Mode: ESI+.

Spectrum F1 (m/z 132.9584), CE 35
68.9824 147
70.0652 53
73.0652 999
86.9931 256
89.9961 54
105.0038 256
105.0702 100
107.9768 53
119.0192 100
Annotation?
No confident match or formula. tR 13.5 min.

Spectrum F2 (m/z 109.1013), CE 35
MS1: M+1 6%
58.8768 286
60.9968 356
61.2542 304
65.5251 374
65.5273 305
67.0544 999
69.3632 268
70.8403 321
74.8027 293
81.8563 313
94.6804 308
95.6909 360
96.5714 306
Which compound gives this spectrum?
Ion formula C8H13+; adduct and structure open. This scan alone may not settle the call. Much of the strong signal is not assigned to this ion. tR 13.3 min.

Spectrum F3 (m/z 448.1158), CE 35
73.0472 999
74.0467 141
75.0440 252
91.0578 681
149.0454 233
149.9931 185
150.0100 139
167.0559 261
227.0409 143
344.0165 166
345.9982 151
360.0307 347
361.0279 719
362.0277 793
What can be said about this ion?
Likely metal adduct ion. tR 13.5 min.

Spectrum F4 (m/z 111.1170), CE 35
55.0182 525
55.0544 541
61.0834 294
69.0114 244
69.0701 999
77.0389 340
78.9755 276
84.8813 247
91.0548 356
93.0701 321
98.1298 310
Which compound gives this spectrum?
Ion formula C8H15+; adduct and structure open. Much of the strong signal is not assigned to this ion. The spectrum may be mixed. tR 13.3 min.

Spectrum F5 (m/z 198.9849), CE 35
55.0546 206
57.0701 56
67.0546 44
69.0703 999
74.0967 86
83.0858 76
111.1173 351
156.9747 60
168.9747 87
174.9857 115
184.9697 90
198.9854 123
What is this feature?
No confident match or formula. The spectrum may be mixed. tR 13.4 min.

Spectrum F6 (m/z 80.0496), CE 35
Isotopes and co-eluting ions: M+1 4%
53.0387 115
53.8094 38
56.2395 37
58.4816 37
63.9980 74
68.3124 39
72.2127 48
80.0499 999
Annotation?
Tentative composition C5H6N+. tR 13.5 min.

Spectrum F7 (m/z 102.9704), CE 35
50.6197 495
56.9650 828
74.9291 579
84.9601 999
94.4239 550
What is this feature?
Likely inorganic or metal-containing ion. The spectrum may be mixed. tR 13.6 min.

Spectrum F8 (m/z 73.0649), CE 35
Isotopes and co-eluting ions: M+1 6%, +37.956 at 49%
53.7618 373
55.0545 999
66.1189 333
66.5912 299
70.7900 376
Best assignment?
Ion formula C4H9O+; adduct and structure open. This scan alone may not settle the call. Much of the strong signal is not assigned to this ion. tR 13.4 min.

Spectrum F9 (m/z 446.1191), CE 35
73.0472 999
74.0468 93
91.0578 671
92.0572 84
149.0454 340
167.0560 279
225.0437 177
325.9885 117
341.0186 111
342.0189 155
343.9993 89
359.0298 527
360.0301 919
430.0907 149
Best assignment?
Likely siloxane background ion. tR 13.4 min.

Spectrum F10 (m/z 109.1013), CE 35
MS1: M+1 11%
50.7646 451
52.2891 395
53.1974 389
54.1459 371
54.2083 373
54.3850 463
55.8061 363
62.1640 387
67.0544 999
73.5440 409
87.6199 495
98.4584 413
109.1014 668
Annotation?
Ion formula C8H13+; adduct and structure open. This scan alone may not settle the call. Much of the strong signal is not assigned to this ion. tR 13.5 min.

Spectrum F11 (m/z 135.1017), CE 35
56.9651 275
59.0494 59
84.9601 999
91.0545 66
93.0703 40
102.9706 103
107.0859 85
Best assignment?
Tentative composition C6H15O3+. Much of the strong signal is not assigned to this ion. The spectrum may be mixed. tR 13.2 min.

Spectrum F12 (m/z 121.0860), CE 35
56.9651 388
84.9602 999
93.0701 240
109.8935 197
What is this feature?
Tentative composition C5H13O3+. This scan alone may not settle the call. Much of the strong signal is not assigned to this ion. The spectrum may be mixed. tR 13.3 min.

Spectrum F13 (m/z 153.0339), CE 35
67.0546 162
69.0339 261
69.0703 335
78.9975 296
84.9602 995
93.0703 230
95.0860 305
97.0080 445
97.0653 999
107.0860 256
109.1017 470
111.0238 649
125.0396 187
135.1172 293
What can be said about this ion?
Precursor loses C2H2O to 111.0238. The spectrum may be mixed. tR 13.3 min.

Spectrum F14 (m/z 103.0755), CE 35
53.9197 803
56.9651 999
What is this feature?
Tentative composition C5H11O2+. This scan alone may not settle the call. Much of the strong signal is not assigned to this ion. The spectrum may be mixed. tR 13.4 min.

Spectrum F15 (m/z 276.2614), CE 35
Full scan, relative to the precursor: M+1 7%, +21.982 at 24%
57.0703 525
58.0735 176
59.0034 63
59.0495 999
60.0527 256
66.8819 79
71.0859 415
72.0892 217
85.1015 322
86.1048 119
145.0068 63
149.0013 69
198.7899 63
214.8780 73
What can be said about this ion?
C16H35O3+; most likely C16H34O3 as [M+H]+. No structure assigned. The selected precursor is its M+1 isotope peak. tR 13.3 min.

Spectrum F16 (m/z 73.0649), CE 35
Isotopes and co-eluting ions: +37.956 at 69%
52.3613 431
55.0545 999 C4H7+ (H2O lost)
73.0651 609 C4H9O+ precursor
Best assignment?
Ion formula C4H9O+; adduct and structure open. This scan alone may not settle the call. tR 13.3 min.
Ranked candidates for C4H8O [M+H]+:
- 2-methylpropanal, CC(C)C=O (13%)
- Butanone, CCC(C)=O (7%)
- Butanal, CCCC=O (4%)
- none of these (76%)

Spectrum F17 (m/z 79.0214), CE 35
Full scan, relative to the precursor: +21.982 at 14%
51.4316 108
53.0937 108
56.6825 109
60.4663 117
61.0110 148 C2H5S+ (H2O lost)
63.9981 999
67.6238 104
79.0217 886 C2H7OS+ precursor
Identity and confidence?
C2H6OS, seen as [M+H]+; assigned to Dimethyl sulfoxide, C[S+](C)[O-]. tR 13.4 min.
Ranked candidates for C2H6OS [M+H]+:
- Dimethyl sulfoxide, C[S+](C)[O-] (90%)
- none of these (10%)

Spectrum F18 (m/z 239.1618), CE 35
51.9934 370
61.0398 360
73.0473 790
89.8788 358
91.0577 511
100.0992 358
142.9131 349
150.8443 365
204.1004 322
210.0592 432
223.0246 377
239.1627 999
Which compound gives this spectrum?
Likely siloxane background ion. This scan alone may not settle the call. The spectrum may be mixed. tR 13.5 min.

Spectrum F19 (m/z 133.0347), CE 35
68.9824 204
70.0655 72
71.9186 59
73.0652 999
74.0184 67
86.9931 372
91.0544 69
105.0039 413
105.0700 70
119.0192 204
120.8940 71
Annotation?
Reads as magnesium adduct ion (MgC3H9O4+). The spectrum may be mixed. tR 13.4 min.

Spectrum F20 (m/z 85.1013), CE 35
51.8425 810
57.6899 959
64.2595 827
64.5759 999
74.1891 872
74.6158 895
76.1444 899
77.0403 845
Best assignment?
Tentative composition C6H13+. This scan alone may not settle the call. Much of the strong signal is not assigned to this ion. The spectrum may be mixed. tR 13.2 min.

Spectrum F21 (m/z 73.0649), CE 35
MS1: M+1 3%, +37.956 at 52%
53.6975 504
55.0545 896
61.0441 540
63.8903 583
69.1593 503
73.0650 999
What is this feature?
C4H9O+; most likely C4H8O as [M+H]+. No structure assigned. Much of the strong signal is not assigned to this ion. tR 13.5 min.

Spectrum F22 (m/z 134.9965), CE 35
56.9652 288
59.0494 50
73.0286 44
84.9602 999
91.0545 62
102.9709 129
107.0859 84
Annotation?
Likely inorganic or metal-containing ion. The spectrum may be mixed. tR 13.4 min.

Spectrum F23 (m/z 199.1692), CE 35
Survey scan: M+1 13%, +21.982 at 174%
55.0546 154 C4H7+
69.0703 999 C5H9+
74.0967 87
83.0858 60 C6H11+
111.1174 307 C8H15+ (C4H8O2 lost)
168.9747 56
174.9854 66
184.9697 81
Best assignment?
C12H23O2+; most likely C12H22O2 as [M+H]+. No structure assigned. tR 13.4 min.

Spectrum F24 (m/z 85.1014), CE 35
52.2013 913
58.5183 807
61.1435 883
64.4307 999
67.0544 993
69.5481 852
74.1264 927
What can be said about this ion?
Tentative composition C6H13+. This scan alone may not settle the call. Much of the strong signal is not assigned to this ion. The spectrum may be mixed. tR 13.5 min.

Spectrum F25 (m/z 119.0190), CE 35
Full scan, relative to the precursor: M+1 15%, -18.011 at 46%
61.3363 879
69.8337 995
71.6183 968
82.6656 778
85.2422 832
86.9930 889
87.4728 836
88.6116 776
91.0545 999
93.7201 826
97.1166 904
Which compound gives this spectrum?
Reads as magnesium adduct ion (MgC2H7O4+). This scan alone may not settle the call. tR 13.2 min.

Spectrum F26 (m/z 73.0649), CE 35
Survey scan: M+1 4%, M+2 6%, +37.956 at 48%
51.4576 459
55.0545 999 C4H7+ (H2O lost)
66.0950 431
73.0651 998 C4H9O+ precursor
Which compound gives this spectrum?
Ion formula C4H9O+; adduct and structure open. This scan alone may not settle the call. tR 13.6 min.
Ranked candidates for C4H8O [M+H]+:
- 2-methylpropanal, CC(C)C=O (33%)
- Butanone, CCC(C)=O (11%)
- Butanal, CCCC=O (10%)
- none of these (46%)

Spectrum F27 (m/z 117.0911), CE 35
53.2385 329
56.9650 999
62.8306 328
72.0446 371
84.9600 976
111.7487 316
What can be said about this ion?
C6H13O2+; most likely C6H12O2 as [M+H]+. No structure assigned. Much of the strong signal is not assigned to this ion. The spectrum may be mixed. tR 13.6 min.

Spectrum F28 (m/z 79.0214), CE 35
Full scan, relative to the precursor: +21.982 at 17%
52.1459 80
54.0928 72
56.1429 77
58.4572 78
61.0109 129 C2H5S+ (H2O lost)
61.3274 78
63.9981 999
64.8785 78
69.8065 79
71.6230 89
79.0217 580 C2H7OS+ precursor
What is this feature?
C2H6OS, seen as [M+H]+; assigned to Dimethyl sulfoxide, C[S+](C)[O-]. tR 13.3 min.
Ranked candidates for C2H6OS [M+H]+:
- Dimethyl sulfoxide, C[S+](C)[O-] (90%)
- none of these (10%)

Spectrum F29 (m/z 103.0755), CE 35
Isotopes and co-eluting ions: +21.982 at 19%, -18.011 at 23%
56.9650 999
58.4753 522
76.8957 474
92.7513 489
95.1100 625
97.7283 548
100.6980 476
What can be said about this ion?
C5H11O2+; most likely C5H10O2 as [M+H]+. No structure assigned. Much of the strong signal is not assigned to this ion. tR 13.3 min.

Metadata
Organism or sample type: Vibrio cholerae
Instrument: Thermo Fusion Orbitrap
Sample metadata: material: bacterial cells; method: rp pos; strain: N16961 background; sample source: Bacterial origin; factor: mutanat
Title: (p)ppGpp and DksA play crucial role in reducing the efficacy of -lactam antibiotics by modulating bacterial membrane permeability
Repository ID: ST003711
